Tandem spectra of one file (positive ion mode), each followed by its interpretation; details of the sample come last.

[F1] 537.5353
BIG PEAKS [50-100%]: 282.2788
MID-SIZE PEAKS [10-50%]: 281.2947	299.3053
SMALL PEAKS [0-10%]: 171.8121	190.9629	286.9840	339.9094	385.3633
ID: Likely N-[2-(hexadecanoylamino)ethyl]hexadecanamide, CCCCCCCCCCCCCCCC(=O)NCCNC(=O)CCCCCCCCCCCCCCC or a close isomer (C34H68N2O2, [M+H]+). Likely class: Fatty Acyls. Estimated probability 0.72. RT = 8.9 min.
Structure candidates for C34H68N2O2 [M+H]+, most likely first: N-[2-(hexadecanoylamino)ethyl]hexadecanamide, CCCCCCCCCCCCCCCC(=O)NCCNC(=O)CCCCCCCCCCCCCCC 0.72; 2-hexyl-N-[2-(2-hexyldecanoylamino)ethyl]decanamide, CCCCCCCCC(CCCCCC)C(=O)NCCNC(=O)C(CCCCCC)CCCCCCCC 0.04; other 0.24
Assigned peaks: 299.3053 C18H39N2O+; 282.2788 C18H36NO+; 281.2947 C18H37N2+

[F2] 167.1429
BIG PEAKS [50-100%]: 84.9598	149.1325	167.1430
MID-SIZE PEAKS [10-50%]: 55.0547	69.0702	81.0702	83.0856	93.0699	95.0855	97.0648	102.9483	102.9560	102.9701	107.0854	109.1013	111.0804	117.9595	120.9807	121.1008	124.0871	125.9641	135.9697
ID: Ion formula C11H19O+; adduct and structure open. RT = 8.3 min

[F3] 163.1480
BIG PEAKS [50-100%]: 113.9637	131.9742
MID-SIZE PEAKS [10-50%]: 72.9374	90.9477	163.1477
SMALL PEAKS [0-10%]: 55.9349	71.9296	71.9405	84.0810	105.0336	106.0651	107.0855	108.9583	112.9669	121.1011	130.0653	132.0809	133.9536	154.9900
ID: Ion formula probably C12H19+. Possibly formed in the source. Much of the strong signal is not assigned to this ion. RT = 8.4 min

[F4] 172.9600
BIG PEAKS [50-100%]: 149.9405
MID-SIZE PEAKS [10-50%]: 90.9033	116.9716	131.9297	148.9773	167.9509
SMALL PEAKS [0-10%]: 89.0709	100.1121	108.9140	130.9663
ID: Likely inorganic or metal-containing ion. Estimated probability 0.80. RT = 9.0 min

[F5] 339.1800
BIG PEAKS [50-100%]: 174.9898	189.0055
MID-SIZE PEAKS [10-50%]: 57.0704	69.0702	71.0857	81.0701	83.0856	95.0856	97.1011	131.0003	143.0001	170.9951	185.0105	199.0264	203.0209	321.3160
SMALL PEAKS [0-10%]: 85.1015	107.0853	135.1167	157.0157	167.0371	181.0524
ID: No confident formula. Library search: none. RT = 8.3 min

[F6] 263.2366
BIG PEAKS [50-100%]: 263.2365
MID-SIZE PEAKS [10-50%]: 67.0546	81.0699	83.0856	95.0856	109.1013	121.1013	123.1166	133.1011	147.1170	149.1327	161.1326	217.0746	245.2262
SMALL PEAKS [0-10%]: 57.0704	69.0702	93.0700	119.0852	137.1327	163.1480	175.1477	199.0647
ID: Ion formula C18H31O+; adduct and structure open. Estimated probability 1.00. RT = 6.8 min.
Assigned peaks: 263.2365 C18H31O+ (precursor); 245.2262 C18H29+ (loss of H2O); 175.1477 C13H19+ (loss of C5H12O); 163.1480 C12H19+; 161.1326 C12H17+; 149.1327 C11H17+; 147.1170 C11H15+; 137.1327 C10H17+; 133.1011 C10H13+; 123.1166 C9H15+; 121.1013 C9H13+; 119.0852 C9H11+; 109.1013 C8H13+; 95.0856 C7H11+; 93.0700 C7H9+; 83.0856 C6H11+; 81.0699 C6H9+; 69.0702 C5H9+; 67.0546 C5H7+; 57.0704 C4H9+

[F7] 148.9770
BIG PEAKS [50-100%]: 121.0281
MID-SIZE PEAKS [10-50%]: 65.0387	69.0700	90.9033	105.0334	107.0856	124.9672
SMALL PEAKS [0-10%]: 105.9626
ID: Likely inorganic or metal-containing ion. A better scan would help confirm this. Estimated probability 0.78. RT = 7.3 min

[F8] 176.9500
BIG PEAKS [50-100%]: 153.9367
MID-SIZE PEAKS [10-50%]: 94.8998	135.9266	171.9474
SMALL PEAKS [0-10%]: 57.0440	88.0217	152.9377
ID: Likely inorganic or metal-containing ion. Estimated probability 0.80. RT = 8.3 min

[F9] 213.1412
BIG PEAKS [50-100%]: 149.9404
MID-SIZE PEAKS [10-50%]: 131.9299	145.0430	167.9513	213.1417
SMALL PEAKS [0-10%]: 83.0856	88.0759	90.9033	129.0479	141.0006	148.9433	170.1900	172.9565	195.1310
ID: No confident formula. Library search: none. RT = 8.5 min

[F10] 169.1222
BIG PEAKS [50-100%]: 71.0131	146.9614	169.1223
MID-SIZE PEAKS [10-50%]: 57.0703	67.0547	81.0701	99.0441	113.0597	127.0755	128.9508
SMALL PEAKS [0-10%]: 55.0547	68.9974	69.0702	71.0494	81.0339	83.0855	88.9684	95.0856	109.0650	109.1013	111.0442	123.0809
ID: Likely formula C10H16O2 ([M+H]+, ion C10H17O2+). Estimated probability 0.93. RT = 6.8 min.
Structure candidates for C10H16O2 [M+H]+, most likely first: dec-1-ene-1,3-dione, CCCCCCCC(=O)C=C=O 0.30; 4-heptyloxet-2-one, CCCCCCCC1=CC(=O)O1 0.04; 3-octylideneoxiran-2-one, CCCCCCCC=C1OC1=O 0.03; other 0.63
Assigned peaks: 169.1223 C10H17O2+ (precursor); 127.0755 C7H11O2+ (loss of C3H6); 123.0809 C8H11O+ (loss of C2H6O); 113.0597 C6H9O2+ (loss of C4H8); 111.0442 C6H7O2+ (loss of C4H10); 109.1013 C8H13+ (loss of C2H4O2); 109.0650 C7H9O+ (loss of C3H8O); 99.0441 C5H7O2+ (loss of C5H10); 95.0856 C7H11+ (loss of C3H6O2); 83.0855 C6H11+ (loss of C4H6O2); 81.0701 C6H9+ (loss of C4H8O2); 81.0339 C5H5O+ (loss of C5H12O); 71.0494 C4H7O+ (loss of C6H10O); 71.0131 C3H3O2+ (loss of C7H14); 69.0702 C5H9+; 68.9974 C3HO2+; 67.0547 C5H7+; 57.0703 C4H9+; 55.0547 C4H7+

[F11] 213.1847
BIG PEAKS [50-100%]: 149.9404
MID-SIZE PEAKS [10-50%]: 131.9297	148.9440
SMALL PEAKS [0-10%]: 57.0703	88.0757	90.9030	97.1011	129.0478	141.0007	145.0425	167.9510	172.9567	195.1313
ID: Likely inorganic or metal-containing ion. Estimated probability 0.80. RT = 8.4 min

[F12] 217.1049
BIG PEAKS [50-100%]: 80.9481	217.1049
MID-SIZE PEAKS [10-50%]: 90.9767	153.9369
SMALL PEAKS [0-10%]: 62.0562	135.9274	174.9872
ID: Likely inorganic or metal-containing ion. Estimated probability 0.80. RT = 9.1 min

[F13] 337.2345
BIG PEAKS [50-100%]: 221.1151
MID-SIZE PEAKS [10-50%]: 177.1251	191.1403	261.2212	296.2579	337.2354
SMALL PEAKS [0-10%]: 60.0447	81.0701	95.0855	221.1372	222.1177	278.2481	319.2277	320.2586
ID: Ion formula probably C18H34NaO4+. This ion alone may not settle the call. Estimated probability 0.66. RT = 6.8 min.
Assigned peaks: 337.2354 C18H34NaO4+ (precursor); 261.2212 C18H29O+ (loss of H5NaO3); 221.1151 C11H18NaO3+; 191.1403 C11H20NaO+; 177.1251 C10H18NaO+; 81.0701 C6H9+

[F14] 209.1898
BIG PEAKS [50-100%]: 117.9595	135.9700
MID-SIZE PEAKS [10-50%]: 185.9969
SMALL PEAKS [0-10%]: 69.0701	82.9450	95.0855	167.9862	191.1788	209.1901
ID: Likely inorganic or metal-containing ion. Estimated probability 0.80. RT = 8.4 min

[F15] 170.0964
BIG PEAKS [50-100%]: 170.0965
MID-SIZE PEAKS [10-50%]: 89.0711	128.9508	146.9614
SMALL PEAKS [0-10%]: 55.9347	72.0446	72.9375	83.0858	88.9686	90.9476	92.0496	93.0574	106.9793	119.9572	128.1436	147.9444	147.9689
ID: Ion formula C12H12N+; adduct and structure open. RT = 9.0 min

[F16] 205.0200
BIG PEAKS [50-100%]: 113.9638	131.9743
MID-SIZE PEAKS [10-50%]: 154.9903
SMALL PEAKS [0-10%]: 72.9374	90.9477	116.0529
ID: Likely inorganic or metal-containing ion. Estimated probability 0.80. RT = 9.2 min

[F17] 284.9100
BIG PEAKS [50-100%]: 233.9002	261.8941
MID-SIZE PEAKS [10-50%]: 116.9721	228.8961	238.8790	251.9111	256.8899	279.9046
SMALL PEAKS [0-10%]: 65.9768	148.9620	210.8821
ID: Likely inorganic or metal-containing ion. Estimated probability 0.80. RT = 9.7 min

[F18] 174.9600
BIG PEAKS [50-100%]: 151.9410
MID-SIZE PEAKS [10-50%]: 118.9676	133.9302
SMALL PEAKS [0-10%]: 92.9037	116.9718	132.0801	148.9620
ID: Likely inorganic or metal-containing ion. Estimated probability 0.80. RT = 9.6 min

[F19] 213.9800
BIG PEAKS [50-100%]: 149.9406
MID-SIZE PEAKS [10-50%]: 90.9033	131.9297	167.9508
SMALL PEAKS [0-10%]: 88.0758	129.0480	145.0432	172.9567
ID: Likely inorganic or metal-containing ion. Estimated probability 0.80. RT = 9.1 min

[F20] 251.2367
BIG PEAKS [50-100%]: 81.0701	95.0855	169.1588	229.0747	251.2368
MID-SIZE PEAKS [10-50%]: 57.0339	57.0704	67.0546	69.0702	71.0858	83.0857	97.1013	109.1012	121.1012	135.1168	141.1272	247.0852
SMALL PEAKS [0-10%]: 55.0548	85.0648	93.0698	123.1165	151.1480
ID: Likely formula C17H30O ([M+H]+, ion C17H31O+). Estimated probability 0.84. RT = 6.9 min.
Structure candidates for C17H30O [M+H]+, most likely first: CCCCCCCCC(=O)C=CC1CCCCC1 (in silico) 0.11; other 0.89
Assigned peaks: 251.2368 C17H31O+ (precursor); 169.1588 C11H21O+ (loss of C6H10); 151.1480 C11H19+; 141.1272 C9H17O+; 135.1168 C10H15+; 123.1165 C9H15+; 121.1012 C9H13+; 109.1012 C8H13+; 97.1013 C7H13+; 95.0855 C7H11+; 93.0698 C7H9+; 85.0648 C5H9O+; 83.0857 C6H11+; 81.0701 C6H9+; 71.0858 C5H11+; 69.0702 C5H9+; 67.0546 C5H7+; 57.0704 C4H9+; 57.0339 C3H5O+; 55.0548 C4H7+

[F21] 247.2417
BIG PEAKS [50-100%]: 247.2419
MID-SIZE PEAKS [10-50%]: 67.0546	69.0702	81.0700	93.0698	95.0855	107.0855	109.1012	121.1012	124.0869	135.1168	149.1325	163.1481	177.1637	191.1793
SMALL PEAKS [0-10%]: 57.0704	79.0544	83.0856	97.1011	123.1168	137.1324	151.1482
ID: Ion formula C18H31+; adduct and structure open. Estimated probability 1.00. RT = 8.3 min.
Assigned peaks: 247.2419 C18H31+ (precursor); 191.1793 C14H23+ (loss of C4H8); 177.1637 C13H21+ (loss of C5H10); 163.1481 C12H19+ (loss of C6H12); 151.1482 C11H19+ (loss of C7H12); 149.1325 C11H17+ (loss of C7H14); 137.1324 C10H17+; 135.1168 C10H15+; 123.1168 C9H15+; 121.1012 C9H13+; 109.1012 C8H13+; 107.0855 C8H11+; 97.1011 C7H13+; 95.0855 C7H11+; 93.0698 C7H9+; 83.0856 C6H11+; 81.0700 C6H9+; 79.0544 C6H7+; 69.0702 C5H9+; 67.0546 C5H7+; 57.0704 C4H9+

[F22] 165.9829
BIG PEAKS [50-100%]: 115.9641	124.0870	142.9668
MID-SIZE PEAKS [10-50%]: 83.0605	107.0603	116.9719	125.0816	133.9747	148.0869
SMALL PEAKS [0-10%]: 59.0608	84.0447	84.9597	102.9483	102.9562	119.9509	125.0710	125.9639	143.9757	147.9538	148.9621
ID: Likely inorganic or metal-containing ion. Estimated probability 0.80. RT = 8.7 min

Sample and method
MS platform: Q Exactive
Study design: Reference standards of bile acids and related lipids were analysed by LC-MS/MS to build a spectral library. Runs are individual standards, standard mixes, blanks and washes, so no biological comparison is designed.
Material: oleic acid
Run type: standard
Method: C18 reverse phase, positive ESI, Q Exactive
Study: ONR Primary Bile acids
